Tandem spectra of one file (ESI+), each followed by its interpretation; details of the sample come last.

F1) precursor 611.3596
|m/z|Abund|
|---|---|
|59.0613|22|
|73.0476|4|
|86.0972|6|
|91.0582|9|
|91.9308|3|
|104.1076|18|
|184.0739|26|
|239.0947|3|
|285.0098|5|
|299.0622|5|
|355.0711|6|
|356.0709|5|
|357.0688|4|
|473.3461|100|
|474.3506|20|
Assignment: By mass alone: 104.1076 C5H14NO+, 86.0972 C5H12N+, 59.0613 C2H7N2+. Commonly read as 104.1076 (choline), though other structures fit. Retention 162 s.

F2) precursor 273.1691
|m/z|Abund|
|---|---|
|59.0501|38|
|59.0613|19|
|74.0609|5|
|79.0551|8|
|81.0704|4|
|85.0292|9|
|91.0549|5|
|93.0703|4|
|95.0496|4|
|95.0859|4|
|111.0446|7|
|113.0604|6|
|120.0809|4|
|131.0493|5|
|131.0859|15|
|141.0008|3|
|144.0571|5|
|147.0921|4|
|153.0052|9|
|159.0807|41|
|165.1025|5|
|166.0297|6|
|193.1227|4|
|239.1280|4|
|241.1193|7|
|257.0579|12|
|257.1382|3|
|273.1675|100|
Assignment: By mass alone: 131.0859 C10H11+, 59.0613 C2H7N2+, 59.0501 C3H7O+. Retention 114 s.

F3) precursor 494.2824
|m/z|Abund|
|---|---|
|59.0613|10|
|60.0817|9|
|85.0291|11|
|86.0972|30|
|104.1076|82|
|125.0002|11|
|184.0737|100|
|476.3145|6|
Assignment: By mass alone: 104.1076 C5H14NO+, 86.0972 C5H12N+, 85.0291 C4H5O2+. Commonly read as 104.1076 (choline), though other structures fit. Retention 189 s.

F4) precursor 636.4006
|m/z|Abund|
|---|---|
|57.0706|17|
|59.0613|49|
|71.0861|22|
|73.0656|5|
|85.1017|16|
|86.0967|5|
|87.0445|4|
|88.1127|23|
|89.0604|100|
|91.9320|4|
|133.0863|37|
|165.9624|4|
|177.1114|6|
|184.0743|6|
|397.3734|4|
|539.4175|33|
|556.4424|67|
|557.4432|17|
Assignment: Peaks explained: 133.0863 C6H13O3+, 89.0604 C4H9O2+. Best ion formula, uncertain: C28H62NO12S+. Retention 162 s.

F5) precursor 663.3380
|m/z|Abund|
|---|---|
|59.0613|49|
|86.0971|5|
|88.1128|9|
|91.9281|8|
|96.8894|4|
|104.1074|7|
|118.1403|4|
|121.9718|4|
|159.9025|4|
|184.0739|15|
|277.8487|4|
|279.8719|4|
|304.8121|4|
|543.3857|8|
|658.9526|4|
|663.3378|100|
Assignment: By mass alone: 104.1074 C5H14NO+, 88.1128 C5H14N+, 59.0613 C2H7N2+. Retention 163 s.

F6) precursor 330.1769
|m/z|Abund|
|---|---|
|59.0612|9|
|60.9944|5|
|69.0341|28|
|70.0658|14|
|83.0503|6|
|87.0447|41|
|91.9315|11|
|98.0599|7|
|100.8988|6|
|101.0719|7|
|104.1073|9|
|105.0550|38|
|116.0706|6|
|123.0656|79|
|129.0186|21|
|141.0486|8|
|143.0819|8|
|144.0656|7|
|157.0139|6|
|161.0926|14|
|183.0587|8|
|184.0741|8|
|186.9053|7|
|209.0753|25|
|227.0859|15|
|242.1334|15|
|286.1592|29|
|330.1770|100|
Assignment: By mass alone: 161.0926 C6H13N2O3+, 105.0550 C4H9O3+, 87.0447 C4H7O2+. Retention 96 s.

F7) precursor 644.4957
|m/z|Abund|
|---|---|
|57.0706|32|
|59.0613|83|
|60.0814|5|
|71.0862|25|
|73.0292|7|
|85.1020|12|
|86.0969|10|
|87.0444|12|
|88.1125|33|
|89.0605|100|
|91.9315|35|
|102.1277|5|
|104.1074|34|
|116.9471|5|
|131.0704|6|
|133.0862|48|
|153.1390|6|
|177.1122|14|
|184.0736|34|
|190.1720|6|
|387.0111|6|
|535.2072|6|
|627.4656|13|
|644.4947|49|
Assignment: By mass alone: 104.1074 C5H14NO+, 89.0605 C4H9O2+, 59.0613 C2H7N2+. Commonly read as 104.1074 (choline), 89.0605 (polyethylene glycol unit), though other structures fit. Retention 161 s.

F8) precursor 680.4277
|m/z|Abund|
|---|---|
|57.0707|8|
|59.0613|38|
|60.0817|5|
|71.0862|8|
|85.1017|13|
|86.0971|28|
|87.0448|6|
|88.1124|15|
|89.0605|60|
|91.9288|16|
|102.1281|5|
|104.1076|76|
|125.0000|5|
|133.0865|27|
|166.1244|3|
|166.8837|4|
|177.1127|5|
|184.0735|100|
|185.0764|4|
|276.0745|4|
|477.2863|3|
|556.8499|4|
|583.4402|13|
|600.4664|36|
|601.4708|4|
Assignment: Main product ions: 600.4664 C37H62NO5+, 184.0735 C5H15NO4P+, 104.1076 C5H14NO+, 88.1124 C5H14N+, 86.0971 C5H12N+, 85.1017 C6H13+. Best ion formula, uncertain: C37H63NO8P+. Retention 163 s.

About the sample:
Source: Homo sapiens
Acquired on: Q-Exactive
Preparation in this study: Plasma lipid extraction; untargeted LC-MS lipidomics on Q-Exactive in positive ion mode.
Material: plasma
Method: positive mode LC-MS, Q-Exactive
Clinical group: normal control
Project: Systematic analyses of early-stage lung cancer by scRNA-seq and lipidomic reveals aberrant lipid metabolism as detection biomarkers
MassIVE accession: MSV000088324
